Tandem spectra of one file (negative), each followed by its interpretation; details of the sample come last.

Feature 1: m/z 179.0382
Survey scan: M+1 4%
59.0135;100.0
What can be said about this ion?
Best ion formula, uncertain: C6H11O4S-. Eluted at 401 s. Collision energy 35.
Assigned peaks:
m/z 59.0135 C2H3O2-

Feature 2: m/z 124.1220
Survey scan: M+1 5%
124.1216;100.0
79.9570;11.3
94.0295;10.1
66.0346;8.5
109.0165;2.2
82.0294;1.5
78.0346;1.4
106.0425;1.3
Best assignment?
Reads as inorganic or metal-containing ion. A better scan would help confirm this. Eluted at 401 s. Collision energy 35.

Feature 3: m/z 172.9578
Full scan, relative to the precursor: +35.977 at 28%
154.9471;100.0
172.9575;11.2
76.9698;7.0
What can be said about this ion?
Reads as inorganic or metal-containing ion. Eluted at 401 s. Collision energy 35.

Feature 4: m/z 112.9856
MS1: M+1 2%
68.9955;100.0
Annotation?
Likely Trifluoroacetic acid, O=C(O)C(F)(F)F (C2HF3O2, [M-H]-). Class: Carboxylic acids and derivatives. A better scan would help confirm this. Eluted at 402 s. Collision energy 35.
Assigned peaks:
m/z 68.9955 CF3- (CO2 lost)
Ranked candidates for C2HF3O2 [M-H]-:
77% Trifluoroacetic acid, O=C(O)C(F)(F)F
23% not listed

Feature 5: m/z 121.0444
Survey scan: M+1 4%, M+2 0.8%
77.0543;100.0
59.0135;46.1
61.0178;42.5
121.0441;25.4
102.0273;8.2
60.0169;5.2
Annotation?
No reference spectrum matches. No formula scored well. Neutral losses: CO2 to 77.0543. Eluted at 402 s. Collision energy 35.

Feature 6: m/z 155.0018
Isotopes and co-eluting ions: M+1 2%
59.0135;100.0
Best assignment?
Best ion formula, uncertain: C3H7O5S-. A better scan would help confirm this. Eluted at 403 s. Collision energy 35.
Assigned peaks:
m/z 59.0135 C2H3O2- (CH4O3S lost)

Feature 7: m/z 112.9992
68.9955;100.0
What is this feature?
Best ion formula, uncertain: C3HN2O3-. A better scan would help confirm this. Some main peaks are unassigned, so the spectrum may be mixed. The spectrum may be mixed. Eluted at 403 s. Collision energy 35.

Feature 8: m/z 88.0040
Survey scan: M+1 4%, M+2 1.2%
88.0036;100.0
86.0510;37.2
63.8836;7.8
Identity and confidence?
The ion is C2H2NO3-. A better scan would help confirm this. Eluted at 403 s. Collision energy 35.

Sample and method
Organism or sample type: Homo sapiens
MS platform: Thermo Orbitrap Fusion Lumos Tribrid
Material: pre-infusion CD19 CAR-T cells
Clinical group: leukemia
Method: HILIC negative mode
This injection: sample source: CAR-T cells; outcome: Short term responders
Title: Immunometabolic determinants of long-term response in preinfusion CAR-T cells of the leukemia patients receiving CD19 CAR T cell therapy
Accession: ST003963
